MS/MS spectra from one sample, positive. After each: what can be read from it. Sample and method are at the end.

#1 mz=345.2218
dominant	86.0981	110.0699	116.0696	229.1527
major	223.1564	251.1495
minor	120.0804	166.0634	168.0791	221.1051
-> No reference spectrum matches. No formula scored well. Fragments with one fitting formula: 116.0696 C5H10NO2+. It comes off at 160 s.

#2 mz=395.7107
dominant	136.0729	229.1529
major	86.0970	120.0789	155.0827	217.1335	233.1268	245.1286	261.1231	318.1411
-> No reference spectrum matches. No formula scored well. Fragments with one fitting formula: 86.0970 C5H12N+. Possible markers: 86.0970 (leucine or isoleucine immonium). It comes off at 165 s.

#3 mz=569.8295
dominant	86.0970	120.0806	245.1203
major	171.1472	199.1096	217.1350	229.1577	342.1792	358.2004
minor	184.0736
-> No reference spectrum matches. No formula scored well. Fragments with one fitting formula: 86.0970 C5H12N+. It comes off at 171 s.

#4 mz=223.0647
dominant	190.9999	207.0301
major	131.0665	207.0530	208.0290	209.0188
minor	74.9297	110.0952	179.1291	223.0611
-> Reads as siloxane background ion. This scan alone may not settle the call. It comes off at 200 s.

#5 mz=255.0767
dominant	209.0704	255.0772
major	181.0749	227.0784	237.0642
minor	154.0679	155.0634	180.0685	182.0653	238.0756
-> Ion C14H11N2O3+, likely [M+H]+ of C14H10N2O3; structure open. This scan alone may not settle the call. It comes off at 188 s.
Fragment ions: 255.0772 C14H11N2O3+ precursor; 237.0642 C14H9N2O2+ (loss of H2O); 209.0704 C13H9N2O+ (loss of CH2O2); 181.0749 C12H9N2+ (loss of C2H2O3); 180.0685 C12H8N2+•

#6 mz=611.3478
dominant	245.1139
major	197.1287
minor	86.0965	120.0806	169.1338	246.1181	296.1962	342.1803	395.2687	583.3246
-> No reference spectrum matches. No formula scored well. Fragments with one fitting formula: 86.0965 C5H12N+. It comes off at 169 s.

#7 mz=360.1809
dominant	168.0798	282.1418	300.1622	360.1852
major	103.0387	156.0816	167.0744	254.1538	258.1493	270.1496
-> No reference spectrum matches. No formula scored well. Fragments with one fitting formula: 156.0816 C11H10N+, 103.0387 C4H7O3+. It comes off at 190 s.

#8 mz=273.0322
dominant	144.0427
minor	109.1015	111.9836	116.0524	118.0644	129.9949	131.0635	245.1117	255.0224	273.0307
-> Ion C13H9N2O3S+, likely [M+H]+ of C13H8N2O3S; structure open. Some main peaks are unassigned, so the spectrum may be mixed. It comes off at 185 s.

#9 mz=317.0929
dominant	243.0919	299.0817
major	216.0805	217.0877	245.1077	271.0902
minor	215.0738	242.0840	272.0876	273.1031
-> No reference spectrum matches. No formula scored well. Precursor loses H2O to 299.0817, CO2 to 273.1031, C2H2O3 to 243.0919. It comes off at 194 s.

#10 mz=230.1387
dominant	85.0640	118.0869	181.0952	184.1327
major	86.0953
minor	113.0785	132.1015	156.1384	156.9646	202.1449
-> Ion C11H20NO4+, likely [M+H]+ of C11H19NO4; structure open. It comes off at 189 s.
Fragment ions: 202.1449 C10H20NO3+ (loss of CO); 184.1327 C10H18NO2+ (loss of CH2O2); 156.1384 C9H18NO+ (loss of C2H2O3); 132.1015 C6H14NO2+ (loss of C5H6O2); 118.0869 C5H12NO2+; 86.0953 C5H12N+; 85.0640 C5H9O+

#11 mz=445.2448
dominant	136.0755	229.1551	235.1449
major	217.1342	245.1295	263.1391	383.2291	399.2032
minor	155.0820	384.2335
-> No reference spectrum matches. Formula candidates: C23H33N4O5+ (score 0.13, explains 94%). Precursor loses C2H6O to 399.2032. It comes off at 167 s.

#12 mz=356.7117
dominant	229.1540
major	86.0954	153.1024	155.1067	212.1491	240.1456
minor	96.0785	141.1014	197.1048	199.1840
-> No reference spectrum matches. No formula scored well. Fragments with one fitting formula: 86.0954 C5H12N+. Possible markers: 86.0954 (leucine or isoleucine immonium). It comes off at 157 s.

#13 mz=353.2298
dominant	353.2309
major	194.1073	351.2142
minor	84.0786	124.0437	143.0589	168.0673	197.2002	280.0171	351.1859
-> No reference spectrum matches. No formula scored well. It comes off at 190 s.

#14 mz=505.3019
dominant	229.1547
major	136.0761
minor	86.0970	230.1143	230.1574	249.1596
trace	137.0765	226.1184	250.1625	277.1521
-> Tentatively CCC(C)C(NC(=O)C1CCCN1C(=O)C(NC(=O)C(N)Cc1ccc(O)cc1)C(C)CC)C(=O)O or a related isomer (C26H40N4O6, [M+H]+). Class: Polypeptides. It comes off at 156 s.
Fragment ions: 249.1596 C14H21N2O2+; 230.1143 C9H16N3O4+; 229.1547 C11H21N2O3+; 136.0761 C8H10NO+; 86.0970 C5H12N+
Chance of each structure for C26H40N4O6 [M+H]+: CCC(C)C(NC(=O)C1CCCN1C(=O)C(NC(=O)C(N)Cc1ccc(O)cc1)C(C)CC)C(=O)O, p=38%; CCC(C)C(NC(=O)C1CCCN1C(=O)C(CC(C)C)NC(=O)C(N)Cc1ccc(O)cc1)C(=O)O (in silico), p=3%; CCC(C)C(NC(=O)C(N)Cc1ccc(O)cc1)C(=O)N1CCCC1C(=O)NC(CC(C)C)C(=O)O (in silico), p=3%; other, p=56%

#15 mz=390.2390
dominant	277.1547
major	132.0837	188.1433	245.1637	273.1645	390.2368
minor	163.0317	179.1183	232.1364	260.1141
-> Tentative composition C21H32N3O4+. This scan alone may not settle the call. It comes off at 185 s.
Fragment ions: 390.2368 C21H32N3O4+ precursor; 277.1547 C15H21N2O3+; 260.1141 C14H16N2O3+•; 245.1637 C15H21N2O+; 188.1433 C13H18N+; 179.1183 C10H15N2O+

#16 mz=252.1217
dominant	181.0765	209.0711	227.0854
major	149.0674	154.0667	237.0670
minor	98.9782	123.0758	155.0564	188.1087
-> Tentative composition C11H19NNaO4+. Another ion of the same compound would help confirm this. Some main peaks are unassigned, so the spectrum may be mixed. It comes off at 189 s.

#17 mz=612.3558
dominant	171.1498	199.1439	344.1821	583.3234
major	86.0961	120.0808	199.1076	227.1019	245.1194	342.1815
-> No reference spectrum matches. No formula scored well. Fragments with one fitting formula: 171.1498 C9H19N2O+, 86.0961 C5H12N+. Possible markers: 86.0961 (leucine or isoleucine immonium). It comes off at 171 s.

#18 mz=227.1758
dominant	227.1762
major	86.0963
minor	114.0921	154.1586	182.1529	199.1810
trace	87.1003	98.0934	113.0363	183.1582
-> Tentatively Cyclo(L-leucyl-leucyl), CC(C)CC1NC(=O)C(CC(C)C)NC1=O or a related isomer (C12H22N2O2, [M+H]+). It comes off at 169 s.
Fragment ions: 227.1762 C12H23N2O2+ precursor; 199.1810 C11H23N2O+ (loss of CO); 182.1529 C11H20NO+ (loss of CH3NO); 154.1586 C10H20N+ (loss of C2H3NO2); 114.0921 C6H12NO+; 86.0963 C5H12N+
Chance of each structure for C12H22N2O2 [M+H]+: Cyclo(L-leucyl-leucyl), CC(C)CC1NC(=O)C(CC(C)C)NC1=O, p=51%; Cyclo-(Leu-Ile), CCC(C)C1N=C(O)C(CC(C)C)N=C1O, p=4%; other, p=45%

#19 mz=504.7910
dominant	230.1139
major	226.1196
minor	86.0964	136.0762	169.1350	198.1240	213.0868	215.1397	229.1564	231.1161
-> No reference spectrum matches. No formula scored well. Fragments with one fitting formula: 136.0762 C8H10NO+, 86.0964 C5H12N+. Possible markers: 86.0964 (leucine or isoleucine immonium). It comes off at 157 s.

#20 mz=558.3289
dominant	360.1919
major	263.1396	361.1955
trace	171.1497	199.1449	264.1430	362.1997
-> [M+H]+ of C29H43N5O6; probably CC(C)C(N)C(=O)NC(C(=O)N1CCCC1C(=O)N1CCCC1C(=O)NC(Cc1ccccc1)C(=O)O)C(C)C or a near isomer. It comes off at 156 s.
Fragment ions: 360.1919 C19H26N3O4+; 263.1396 C14H19N2O3+; 171.1497 C9H19N2O+
Chance of each structure for C29H43N5O6 [M+H]+: CC(C)C(N)C(=O)NC(C(=O)N1CCCC1C(=O)N1CCCC1C(=O)NC(Cc1ccccc1)C(=O)O)C(C)C, p=78%; other, p=22%

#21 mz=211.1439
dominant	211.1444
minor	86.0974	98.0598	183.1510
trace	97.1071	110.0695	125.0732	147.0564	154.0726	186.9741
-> Ion C11H19N2O2+, likely [M+H]+ of C11H18N2O2; structure open. Class: Carboxylic acids and derivatives. It comes off at 184 s.
Fragment ions: 211.1444 C11H19N2O2+ precursor; 154.0726 C7H10N2O2+•; 98.0598 C5H8NO+; 86.0974 C5H12N+
Chance of each structure for C11H18N2O2 [M+H]+: Cyclo(proline-leucine), CC(C)CC1NC(=O)C2CCCN2C1=O, p=13%; other, p=87%

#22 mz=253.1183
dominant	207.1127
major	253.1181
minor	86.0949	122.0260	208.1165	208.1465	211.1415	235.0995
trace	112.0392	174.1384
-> Ion C12H17N2O4+, likely [M+H]+ of C12H16N2O4; structure open. This scan alone may not settle the call. It comes off at 197 s.
Fragment ions: 253.1181 C12H17N2O4+ precursor; 207.1127 C11H15N2O2+ (loss of CH2O2); 112.0392 C5H6NO2+

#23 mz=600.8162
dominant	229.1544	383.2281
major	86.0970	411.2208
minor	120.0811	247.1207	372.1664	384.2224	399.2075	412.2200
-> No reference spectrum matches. No formula scored well. Fragments with one fitting formula: 86.0970 C5H12N+. Possible markers: 86.0970 (leucine or isoleucine immonium). It comes off at 181 s.

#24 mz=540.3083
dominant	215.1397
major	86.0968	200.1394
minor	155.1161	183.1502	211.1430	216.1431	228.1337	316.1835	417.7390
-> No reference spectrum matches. No formula scored well. Fragments with one fitting formula: 86.0968 C5H12N+. Possible markers: 86.0968 (leucine or isoleucine immonium). It comes off at 158 s.

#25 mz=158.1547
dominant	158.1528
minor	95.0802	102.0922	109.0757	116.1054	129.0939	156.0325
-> Ion formula C9H20NO+; adduct and structure open. This scan alone may not settle the call. It comes off at 201 s.

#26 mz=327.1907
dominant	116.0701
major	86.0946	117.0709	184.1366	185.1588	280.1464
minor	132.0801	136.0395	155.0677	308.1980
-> Tentative composition C16H27N2O5+. This scan alone may not settle the call. It comes off at 187 s.

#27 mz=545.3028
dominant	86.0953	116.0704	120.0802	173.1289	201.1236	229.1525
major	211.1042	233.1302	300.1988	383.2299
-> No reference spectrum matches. No formula scored well. Fragments with one fitting formula: 116.0704 C5H10NO2+, 86.0953 C5H12N+. Possible markers: 86.0953 (leucine or isoleucine immonium). It comes off at 173 s.

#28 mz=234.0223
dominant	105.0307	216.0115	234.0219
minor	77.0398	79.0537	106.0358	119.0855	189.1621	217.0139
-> Tentative composition C11H8NO3S+. The call may need more than this one scan. It comes off at 182 s.

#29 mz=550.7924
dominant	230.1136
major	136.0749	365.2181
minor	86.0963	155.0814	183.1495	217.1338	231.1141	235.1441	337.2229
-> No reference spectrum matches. No formula scored well. Fragments with one fitting formula: 86.0963 C5H12N+. It comes off at 164 s.

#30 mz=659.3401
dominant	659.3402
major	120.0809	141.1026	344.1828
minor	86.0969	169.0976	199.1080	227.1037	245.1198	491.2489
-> Ion C32H47N6O9+, likely [M+H]+ of C32H46N6O9; structure open. This scan alone may not settle the call. It comes off at 156 s.
Fragment ions: 659.3402 C32H47N6O9+ precursor; 199.1080 C9H15N2O3+; 169.0976 C8H13N2O2+; 141.1026 C7H13N2O+; 86.0969 C5H12N+
Chance of each structure for C32H46N6O9 [M+H]+: CC(N)C(=O)N1CCCC1C(=O)NC(Cc1ccccc1)C(=O)N1CCCC1C(=O)NC(CCC(=O)O)C(=O)NC(C(=O)O)C(C)C (in silico), p=18%; other, p=82%

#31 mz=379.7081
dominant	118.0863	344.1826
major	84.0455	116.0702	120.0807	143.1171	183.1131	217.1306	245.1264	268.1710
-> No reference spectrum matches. No formula scored well. Fragments with one fitting formula: 118.0863 C5H12NO2+, 116.0702 C5H10NO2+, 84.0455 C4H6NO+. Possible markers: 84.0455 (glutamate or glutamine fragment). It comes off at 161 s.

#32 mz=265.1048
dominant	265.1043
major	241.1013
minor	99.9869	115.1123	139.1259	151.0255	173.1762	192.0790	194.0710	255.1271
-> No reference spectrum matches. No formula scored well. Fragments with one fitting formula: 115.1123 C7H15O+. It comes off at 201 s.

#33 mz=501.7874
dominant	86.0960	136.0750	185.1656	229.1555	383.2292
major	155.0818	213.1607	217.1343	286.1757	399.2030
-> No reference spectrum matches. No formula scored well. Fragments with one fitting formula: 86.0960 C5H12N+. Possible markers: 86.0960 (leucine or isoleucine immonium). It comes off at 171 s.

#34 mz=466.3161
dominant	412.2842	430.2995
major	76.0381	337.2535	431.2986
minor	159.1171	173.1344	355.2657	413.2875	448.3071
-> Ion formula C26H44NO6+; adduct and structure open. It comes off at 186 s.

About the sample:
Species named by the depositors: Homo sapiens
Instrument: maXis
Study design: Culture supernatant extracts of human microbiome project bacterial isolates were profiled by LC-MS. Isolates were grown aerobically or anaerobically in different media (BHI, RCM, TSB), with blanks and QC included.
Setting: aerobic
Material: culture supernatant
Strain: Cardiobacterium valvarum F0432
Extract: SPE, 100% methanol elution
Method: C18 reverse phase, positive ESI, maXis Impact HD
Medium: reinforced clostridial medium
Title: HMP cultures full set
MassIVE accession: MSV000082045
